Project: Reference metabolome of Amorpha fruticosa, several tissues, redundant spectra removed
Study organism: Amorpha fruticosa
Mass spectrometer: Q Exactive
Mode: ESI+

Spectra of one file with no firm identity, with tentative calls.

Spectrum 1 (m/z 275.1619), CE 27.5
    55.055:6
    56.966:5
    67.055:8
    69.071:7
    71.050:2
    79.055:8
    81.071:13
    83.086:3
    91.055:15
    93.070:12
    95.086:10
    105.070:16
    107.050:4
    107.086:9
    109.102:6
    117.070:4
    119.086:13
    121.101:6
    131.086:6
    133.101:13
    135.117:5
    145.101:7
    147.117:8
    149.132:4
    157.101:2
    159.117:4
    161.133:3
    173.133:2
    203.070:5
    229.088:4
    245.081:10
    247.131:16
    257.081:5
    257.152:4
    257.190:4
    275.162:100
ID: Ion formula probably C15H24NaO3+. This spectrum alone may not be enough to confirm it.
Fragment ions: 55.055 = C4H7+; 67.055 = C5H7+; 69.071 = C5H9+; 71.050 = C4H7O+; 79.055 = C6H7+; 81.071 = C6H9+; 83.086 = C6H11+; 91.055 = C7H7+; 93.070 = C7H9+; 95.086 = C7H11+; 105.070 = C8H9+; 107.050 = C7H7O+; 107.086 = C8H11+; 109.102 = C8H13+; 117.070 = C9H9+; 119.086 = C9H11+; 121.101 = C9H13+; 131.086 = C10H11+; 133.101 = C10H13+; 135.117 = C10H15+; 145.101 = C11H13+; 147.117 = C11H15+; 149.132 = C11H17+; 157.101 = C12H13+; 159.117 = C12H15+; 161.133 = C12H17+; 173.133 = C13H17+; 247.131 = C13H20NaO3+ loss of C2H4; 257.152 = C15H22NaO2+ loss of H2O; 275.162 = C15H24NaO3+ (precursor)

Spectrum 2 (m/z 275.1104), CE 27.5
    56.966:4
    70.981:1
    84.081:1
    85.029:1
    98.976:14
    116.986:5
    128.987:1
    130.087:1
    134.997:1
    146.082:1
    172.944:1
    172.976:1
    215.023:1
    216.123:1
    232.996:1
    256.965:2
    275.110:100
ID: Fragments with one fitting formula: 146.082 C6H12NO3+, 130.087 C6H12NO2+, 84.081 C5H10N+.

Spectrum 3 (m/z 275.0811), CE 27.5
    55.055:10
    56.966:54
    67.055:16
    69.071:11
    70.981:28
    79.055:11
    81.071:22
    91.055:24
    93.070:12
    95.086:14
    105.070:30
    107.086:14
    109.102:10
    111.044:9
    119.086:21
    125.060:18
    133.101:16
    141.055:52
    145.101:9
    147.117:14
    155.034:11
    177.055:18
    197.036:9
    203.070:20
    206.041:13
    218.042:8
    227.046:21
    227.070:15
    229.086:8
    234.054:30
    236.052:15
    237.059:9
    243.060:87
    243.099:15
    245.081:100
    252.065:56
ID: Fragments with one fitting formula: 155.034 C7H7O4+, 145.101 C11H13+, 141.055 C7H9O3+, 125.060 C7H9O2+, 119.086 C9H11+, 111.044 C6H7O2+, 109.102 C8H13+, 107.086 C8H11+, 105.070 C8H9+, 95.086 C7H11+, 93.070 C7H9+, 91.055 C7H7+. Often a marker: 91.055 (benzyl or tropylium); isomers are possible.

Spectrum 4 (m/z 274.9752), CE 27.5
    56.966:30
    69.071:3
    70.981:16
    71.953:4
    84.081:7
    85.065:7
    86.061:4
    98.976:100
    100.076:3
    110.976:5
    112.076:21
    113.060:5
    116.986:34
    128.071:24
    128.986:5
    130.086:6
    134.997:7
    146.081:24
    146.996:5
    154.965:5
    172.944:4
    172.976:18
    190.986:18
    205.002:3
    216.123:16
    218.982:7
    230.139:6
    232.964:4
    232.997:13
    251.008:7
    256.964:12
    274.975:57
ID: Reads as inorganic or metal-containing ion.

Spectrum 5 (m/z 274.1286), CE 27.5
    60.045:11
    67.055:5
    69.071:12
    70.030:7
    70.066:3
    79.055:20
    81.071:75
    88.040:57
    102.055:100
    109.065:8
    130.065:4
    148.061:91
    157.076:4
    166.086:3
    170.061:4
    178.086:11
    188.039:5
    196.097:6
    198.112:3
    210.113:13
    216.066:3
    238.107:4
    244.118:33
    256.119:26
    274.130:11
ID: Likely formula C12H19NO6 ([M+H]+, ion C12H20NO6+).
Fragment ions: 60.045 = C2H6NO+; 67.055 = C5H7+; 69.071 = C5H9+; 70.030 = C3H4NO+; 79.055 = C6H7+; 81.071 = C6H9+; 88.040 = C3H6NO2+; 102.055 = C4H8NO2+; 109.065 = C7H9O+; 130.065 = C9H8N+; 148.061 = C5H10NO4+; 170.061 = C11H8NO+; 178.086 = C10H12NO2+ loss of C2H8O4; 196.097 = C10H14NO3+ loss of C2H6O3; 210.113 = C11H16NO3+ loss of CH2O2 + H2O; 238.107 = C12H16NO4+ loss of 2 H2O; 244.118 = C11H18NO5+ loss of CH2O; 256.119 = C12H18NO5+ loss of H2O; 274.130 = C12H20NO6+ (precursor)

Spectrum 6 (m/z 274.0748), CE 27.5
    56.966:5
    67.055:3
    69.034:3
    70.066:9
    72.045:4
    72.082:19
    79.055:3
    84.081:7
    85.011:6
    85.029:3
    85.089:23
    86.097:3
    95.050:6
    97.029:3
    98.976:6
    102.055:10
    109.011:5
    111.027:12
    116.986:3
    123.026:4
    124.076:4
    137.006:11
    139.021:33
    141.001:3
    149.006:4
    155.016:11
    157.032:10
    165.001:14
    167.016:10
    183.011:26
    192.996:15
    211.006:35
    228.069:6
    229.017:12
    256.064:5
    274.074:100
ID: Likely formula C11H15NO5S ([M+H]+, ion C11H16NO5S+).
Fragment ions: 67.055 = C5H7+; 69.034 = C4H5O+; 70.066 = C4H8N+; 72.045 = C3H6NO+; 72.082 = C4H10N+; 79.055 = C6H7+; 84.081 = C5H10N+; 85.011 = C4H5S+; 85.029 = C4H5O2+; 86.097 = C5H12N+; 95.050 = C6H7O+; 97.029 = C5H5O2+; 102.055 = C4H8NO2+; 109.011 = C6H5S+; 111.027 = C6H7S+; 123.026 = C7H7S+; 124.076 = C7H10NO+; 137.006 = C7H5OS+; 139.021 = C7H7OS+; 141.001 = C6H5O2S+; 149.006 = C8H5OS+; 155.016 = C7H7O2S+; 157.032 = C7H9O2S+; 165.001 = C8H5O2S+; 167.016 = C8H7O2S+; 183.011 = C8H7O3S+ loss of C3H9NO2; 192.996 = C9H5O3S+ loss of C2H11NO2; 211.006 = C9H7O4S+ loss of C2H9NO; 228.069 = C10H14NO3S+ loss of CH2O2; 229.017 = C9H9O5S+ loss of C2H7N; 256.064 = C11H14NO4S+ loss of H2O; 274.074 = C11H16NO5S+ (precursor)

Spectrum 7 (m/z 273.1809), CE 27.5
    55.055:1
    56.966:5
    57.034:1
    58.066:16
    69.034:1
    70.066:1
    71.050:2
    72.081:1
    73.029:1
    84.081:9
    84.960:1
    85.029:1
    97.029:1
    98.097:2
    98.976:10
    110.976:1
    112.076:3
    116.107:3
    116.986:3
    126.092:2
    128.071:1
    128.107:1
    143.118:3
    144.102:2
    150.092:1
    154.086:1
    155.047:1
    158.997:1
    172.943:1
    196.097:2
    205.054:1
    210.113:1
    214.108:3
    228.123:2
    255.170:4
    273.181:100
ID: Ion formula probably C13H25N2O4+.
Fragment ions: 55.055 = C4H7+; 57.034 = C3H5O+; 58.066 = C3H8N+; 69.034 = C4H5O+; 70.066 = C4H8N+; 71.050 = C4H7O+; 72.081 = C4H10N+; 73.029 = C3H5O2+; 84.081 = C5H10N+; 85.029 = C4H5O2+; 97.029 = C5H5O2+; 98.097 = C6H12N+; 112.076 = C6H10NO+; 116.107 = C6H14NO+; 126.092 = C7H12NO+; 128.071 = C6H10NO2+; 128.107 = C7H14NO+; 143.118 = C7H15N2O+; 144.102 = C7H14NO2+; 150.092 = C9H12NO+; 154.086 = C8H12NO2+; 196.097 = C10H14NO3+ loss of C3H11NO; 210.113 = C11H16NO3+ loss of C2H9NO; 214.108 = C10H16NO4+ loss of C3H9N; 228.123 = C11H18NO4+ loss of C2H7N; 255.170 = C13H23N2O3+ loss of H2O; 273.181 = C13H25N2O4+ (precursor)

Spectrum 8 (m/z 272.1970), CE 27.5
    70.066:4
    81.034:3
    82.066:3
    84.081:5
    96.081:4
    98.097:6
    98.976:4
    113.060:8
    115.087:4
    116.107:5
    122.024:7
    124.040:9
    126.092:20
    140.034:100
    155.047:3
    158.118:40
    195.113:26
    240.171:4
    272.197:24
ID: Fragments with one fitting formula: 158.118 C8H16NO2+, 126.092 C7H12NO+, 116.107 C6H14NO+, 113.060 C6H9O2+, 98.097 C6H12N+.

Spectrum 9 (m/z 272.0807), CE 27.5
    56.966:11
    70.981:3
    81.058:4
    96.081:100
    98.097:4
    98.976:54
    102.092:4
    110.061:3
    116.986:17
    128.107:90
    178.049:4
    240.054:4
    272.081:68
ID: Fragments with one fitting formula: 128.107 C7H14NO+, 96.081 C6H10N+.

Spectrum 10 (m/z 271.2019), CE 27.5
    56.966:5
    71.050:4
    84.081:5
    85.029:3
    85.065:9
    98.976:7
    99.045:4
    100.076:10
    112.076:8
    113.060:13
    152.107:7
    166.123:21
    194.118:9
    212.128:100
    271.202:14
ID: Precursor loses C3H9N to 212.128. Ranked ion formulas (unconfirmed): C14H27N2O3+ (60% of fragment height). Top candidate: [M+H]+ of C14H26N2O3. Under C14H27N2O3+: main product ions: 212.128 C11H18NO3+, 194.118 C11H16NO2+, 166.123 C10H16NO+, 152.107 C9H14NO+, 113.060 C6H9O2+, 112.076 C6H10NO+, 100.076 C5H10NO+, 99.045 C5H7O2+, 85.065 C5H9O+, 84.081 C5H10N+, 71.050 C4H7O+. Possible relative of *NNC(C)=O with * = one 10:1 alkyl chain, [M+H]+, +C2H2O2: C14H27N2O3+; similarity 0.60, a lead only.

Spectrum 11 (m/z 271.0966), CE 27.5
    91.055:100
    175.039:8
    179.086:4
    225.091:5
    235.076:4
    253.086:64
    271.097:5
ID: Likely formula C16H14O4 ([M+H]+, ion C16H15O4+).
Possible structures for C16H14O4 [M+H]+ (probability): O=C1OC(Cc2ccccc2)Cc2cc(O)cc(O)c21 (in silico), p=0.09; 5-hydroxy-5-(2-phenylethyl)-4H-1-benzofuran-2,6-dione, O=C1C=C2CC(O)(CCc3ccccc3)C(=O)C=C2O1, p=0.06; not listed, p=0.85
Fragment ions: 91.055 = C7H7+; 175.039 = C10H7O3+ loss of C6H8O; 225.091 = C15H13O2+ loss of CH2O2; 253.086 = C16H13O3+ loss of H2O; 271.097 = C16H15O4+ (precursor)

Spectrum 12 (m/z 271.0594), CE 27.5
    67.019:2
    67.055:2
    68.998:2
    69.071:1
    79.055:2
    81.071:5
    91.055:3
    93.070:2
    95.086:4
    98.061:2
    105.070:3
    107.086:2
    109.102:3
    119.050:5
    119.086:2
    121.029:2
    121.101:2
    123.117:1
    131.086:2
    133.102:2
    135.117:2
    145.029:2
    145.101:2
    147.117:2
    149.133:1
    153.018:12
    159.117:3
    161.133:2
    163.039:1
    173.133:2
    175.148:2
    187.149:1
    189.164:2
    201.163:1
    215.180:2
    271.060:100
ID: The ion is C15H11O5+.

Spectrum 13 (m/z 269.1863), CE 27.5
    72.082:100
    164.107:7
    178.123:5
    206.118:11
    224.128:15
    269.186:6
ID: Ion formula probably C14H25N2O3+.
Fragment ions: 72.082 = C4H10N+; 164.107 = C10H14NO+; 178.123 = C11H16NO+ loss of C3H9NO2; 206.118 = C12H16NO2+ loss of C2H9NO; 224.128 = C12H18NO3+ loss of C2H7N; 269.186 = C14H25N2O3+ (precursor)

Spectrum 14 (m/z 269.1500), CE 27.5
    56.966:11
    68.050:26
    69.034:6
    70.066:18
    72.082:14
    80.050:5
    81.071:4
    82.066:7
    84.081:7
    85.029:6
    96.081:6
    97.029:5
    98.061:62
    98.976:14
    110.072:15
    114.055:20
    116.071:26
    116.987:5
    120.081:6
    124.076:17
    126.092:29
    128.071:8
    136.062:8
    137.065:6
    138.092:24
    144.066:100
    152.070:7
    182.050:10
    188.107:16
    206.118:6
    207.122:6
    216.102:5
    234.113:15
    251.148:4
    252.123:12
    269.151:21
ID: Ion formula probably C13H21N2O4+.
Fragment ions: 68.050 = C4H6N+; 69.034 = C4H5O+; 70.066 = C4H8N+; 72.082 = C4H10N+; 80.050 = C5H6N+; 81.071 = C6H9+; 82.066 = C5H8N+; 84.081 = C5H10N+; 85.029 = C4H5O2+; 96.081 = C6H10N+; 97.029 = C5H5O2+; 98.061 = C5H8NO+; 114.055 = C5H8NO2+; 116.071 = C5H10NO2+; 120.081 = C8H10N+; 124.076 = C7H10NO+; 126.092 = C7H12NO+; 128.071 = C6H10NO2+; 138.092 = C8H12NO+; 144.066 = C6H10NO3+; 152.070 = C8H10NO2+; 188.107 = C12H14NO+ loss of CH7NO3; 206.118 = C12H16NO2+ loss of CH5NO2; 216.102 = C13H14NO2+ loss of 2 H2O + NH3; 234.113 = C13H16NO3+ loss of H2O + NH3; 252.123 = C13H18NO4+ loss of NH3; 269.151 = C13H21N2O4+ (precursor)

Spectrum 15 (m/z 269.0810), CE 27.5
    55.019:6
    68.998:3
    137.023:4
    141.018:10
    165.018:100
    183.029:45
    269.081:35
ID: Likely formula C16H12O4 ([M+H]+, ion C16H13O4+). Likely class: Flavonoids.
Fragment ions: 55.019 = C3H3O+; 137.023 = C7H5O3+; 141.018 = C6H5O4+; 165.018 = C8H5O4+; 269.081 = C16H13O4+ (precursor)

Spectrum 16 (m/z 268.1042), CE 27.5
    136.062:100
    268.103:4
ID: [M+H]+ of C10H13N5O4, probably Adenosine, Nc1ncnc2c1ncn2C1OC(CO)C(O)C1O.
Possible structures for C10H13N5O4 [M+H]+ (probability): Adenosine, Nc1ncnc2c1ncn2C1OC(CO)C(O)C1O, p=0.84; not listed, p=0.16
Fragment ions: 136.062 = C5H6N5+ protonated adenine; 268.103 = C10H14N5O4+ (precursor)
